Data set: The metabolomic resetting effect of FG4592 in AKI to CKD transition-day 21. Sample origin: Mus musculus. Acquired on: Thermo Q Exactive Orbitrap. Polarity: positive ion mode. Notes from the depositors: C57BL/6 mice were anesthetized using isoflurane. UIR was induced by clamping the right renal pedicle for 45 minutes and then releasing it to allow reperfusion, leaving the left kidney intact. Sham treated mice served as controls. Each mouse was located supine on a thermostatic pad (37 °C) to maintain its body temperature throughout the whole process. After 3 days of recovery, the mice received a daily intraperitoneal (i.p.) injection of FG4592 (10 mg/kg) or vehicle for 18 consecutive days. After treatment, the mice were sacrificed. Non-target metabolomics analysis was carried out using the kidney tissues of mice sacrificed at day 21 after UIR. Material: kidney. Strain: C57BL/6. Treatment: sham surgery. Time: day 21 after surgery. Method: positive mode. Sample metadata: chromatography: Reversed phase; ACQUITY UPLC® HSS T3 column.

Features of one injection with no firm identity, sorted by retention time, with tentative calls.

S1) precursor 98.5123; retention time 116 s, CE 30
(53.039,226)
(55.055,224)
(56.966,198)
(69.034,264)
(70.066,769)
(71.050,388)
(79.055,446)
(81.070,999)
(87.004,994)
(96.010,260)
No confident formula. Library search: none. The spectrum may be mixed.

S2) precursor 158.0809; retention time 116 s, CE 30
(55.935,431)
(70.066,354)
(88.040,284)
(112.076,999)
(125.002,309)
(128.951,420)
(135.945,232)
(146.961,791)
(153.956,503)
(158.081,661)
Ion formula C7H12NO3+; adduct and structure open. Another ion of the same compound would help confirm this. The spectrum may be mixed.

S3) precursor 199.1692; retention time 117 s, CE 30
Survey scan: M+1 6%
(55.055,83) [C4H7+ loss of C8H16O2]
(69.070,999) [C5H9+ loss of C7H14O2]
(71.050,89) [C4H7O+ loss of C8H16O]
(74.097,370)
(100.076,230)
(111.117,862) [C8H15+ loss of C4H8O2]
(128.951,143)
(146.961,221)
(153.956,78)
(176.972,76)
Ion formula C12H23O2+; adduct and structure open. This scan alone may not settle the call.

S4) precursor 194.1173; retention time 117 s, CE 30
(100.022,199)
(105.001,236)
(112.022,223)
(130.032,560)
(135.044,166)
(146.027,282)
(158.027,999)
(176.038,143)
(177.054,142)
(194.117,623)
Ion formula C11H16NO2+; adduct and structure open. This scan alone may not settle the call. Much of the strong signal is not assigned to this ion. The spectrum may be mixed.

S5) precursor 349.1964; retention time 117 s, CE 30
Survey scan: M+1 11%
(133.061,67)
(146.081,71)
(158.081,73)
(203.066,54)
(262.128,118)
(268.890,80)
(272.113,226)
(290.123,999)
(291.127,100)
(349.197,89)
Precursor loses C3H9N to 290.123. By mass alone: 146.081 C6H12NO3+. Candidate ion formulas, none certain: C15H29N2O7+ (57% of fragment height). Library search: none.

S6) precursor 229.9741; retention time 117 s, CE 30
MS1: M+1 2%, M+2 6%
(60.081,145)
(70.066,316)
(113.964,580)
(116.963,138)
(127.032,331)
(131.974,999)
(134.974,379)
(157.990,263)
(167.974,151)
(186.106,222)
Reads as inorganic or metal-containing ion.

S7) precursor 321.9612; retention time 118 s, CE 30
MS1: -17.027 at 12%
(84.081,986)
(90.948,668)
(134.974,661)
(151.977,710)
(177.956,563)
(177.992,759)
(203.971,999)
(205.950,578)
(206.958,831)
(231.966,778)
Reads as inorganic or metal-containing ion.

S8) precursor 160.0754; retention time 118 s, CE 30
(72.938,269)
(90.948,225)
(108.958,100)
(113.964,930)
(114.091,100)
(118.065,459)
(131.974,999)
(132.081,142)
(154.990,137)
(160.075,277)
Best ion formula, uncertain: C10H10NO+. The call may need more than this one scan. Much of the strong signal is not assigned to this ion. The spectrum may be mixed.

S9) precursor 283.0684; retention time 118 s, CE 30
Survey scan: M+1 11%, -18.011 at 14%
(70.029,63) [C3H4NO+]
(70.066,272) [C4H8N+]
(114.055,145) [C5H8NO2+ loss of C3H8NO5P]
(116.071,163) [C5H10NO2+ loss of C3H6NO5P]
(139.086,69) [C7H11N2O+ loss of CH5O6P]
(156.065,51) [C7H10NO3+ loss of CH6NO4P]
(157.097,332) [C7H13N2O2+ loss of CH3O5P]
(167.081,226)
(185.092,999) [C8H13N2O3+ loss of H3PO4]
(186.095,66)
Likely NC(COP(=O)(O)O)C(=O)N1CCCC1C(=O)O or a close isomer (C8H15N2O7P, [M+H]+). Likely class: Carboxylic acids and derivatives.
Candidates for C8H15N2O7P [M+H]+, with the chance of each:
NC(COP(=O)(O)O)C(=O)N1CCCC1C(=O)O: 0.74
other: 0.26

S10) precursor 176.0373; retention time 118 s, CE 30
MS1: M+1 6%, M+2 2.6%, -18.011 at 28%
(100.022,152) [C4H6NS+ loss of C2H4O3]
(112.022,160) [C5H6NS+ loss of CH2O2 + H2O]
(128.951,326)
(130.032,461) [C5H8NOS+ loss of CH2O2]
(135.945,131)
(146.027,167) [C5H8NO2S+ loss of CH2O]
(146.961,549)
(153.956,283)
(158.027,999) [C6H8NO2S+ loss of H2O]
(176.037,268) [C6H10NO3S+ precursor]
Best ion formula, uncertain: C6H10NO3S+.
Candidates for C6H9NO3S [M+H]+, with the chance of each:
O=C(O)C1CSC(CCO)=N1: 0.22
other: 0.78

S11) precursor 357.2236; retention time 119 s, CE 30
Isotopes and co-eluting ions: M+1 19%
(70.066,42) [C4H8N+]
(84.081,50) [C5H10N+]
(98.072,47) [C4H8N3+]
(102.092,22) [C5H12NO+]
(130.086,25) [C6H12NO2+]
(242.161,103) [C10H20N5O2+ loss of C5H9NO2]
(294.192,63) [C14H24N5O2+ loss of CH5NO2]
(312.203,314) [C14H26N5O3+ loss of CH3NO]
(339.213,19)
(357.224,999) [C15H29N6O4+ precursor]
C15H29N6O4+; most likely C15H28N6O4 as [M+H]+. No structure assigned. Likely class: Carboxylic acids and derivatives.
Candidates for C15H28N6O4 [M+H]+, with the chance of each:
CC1NC(=NCCCC(N)C(=O)O)NC1=NCCCCC(N)C(=O)O: 0.45
other: 0.55

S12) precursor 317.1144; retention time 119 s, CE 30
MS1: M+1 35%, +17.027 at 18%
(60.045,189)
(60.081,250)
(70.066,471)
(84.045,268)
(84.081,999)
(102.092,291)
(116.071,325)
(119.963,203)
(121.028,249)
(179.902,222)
By mass alone: 116.071 C5H10NO2+, 102.092 C5H12NO+, 84.081 C5H10N+, 84.045 C4H6NO+, 70.066 C4H8N+, 60.081 C3H10N+, 60.045 C2H6NO+. Possible markers: 84.081 (lysine or pipecolate immonium), 84.045 (glutamate or glutamine fragment), 70.066 (proline immonium). No confident formula. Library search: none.

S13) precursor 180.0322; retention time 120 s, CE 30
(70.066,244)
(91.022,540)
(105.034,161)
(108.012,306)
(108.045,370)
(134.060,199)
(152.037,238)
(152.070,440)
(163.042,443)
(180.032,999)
Best ion formula, uncertain: C5H10NO4S+. The call may need more than this one scan. The spectrum may be mixed.

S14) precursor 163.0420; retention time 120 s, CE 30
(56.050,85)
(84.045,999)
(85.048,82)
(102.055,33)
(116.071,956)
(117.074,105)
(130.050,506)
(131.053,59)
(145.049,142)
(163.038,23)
By mass alone: 84.045 C4H6NO+. Possible markers: 84.045 (glutamate or glutamine fragment). No confident formula. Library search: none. The spectrum may be mixed.

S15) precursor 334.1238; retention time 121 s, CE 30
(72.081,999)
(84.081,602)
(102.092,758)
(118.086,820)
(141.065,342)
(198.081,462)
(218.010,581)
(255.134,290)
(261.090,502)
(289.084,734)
By mass alone: 141.065 C6H9N2O2+, 118.086 C5H12NO2+, 102.092 C5H12NO+, 84.081 C5H10N+, 72.081 C4H10N+. Possible markers: 84.081 (lysine or pipecolate immonium). Candidate ion formulas, none certain: C12H20N3O8+ (61% of fragment height). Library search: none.
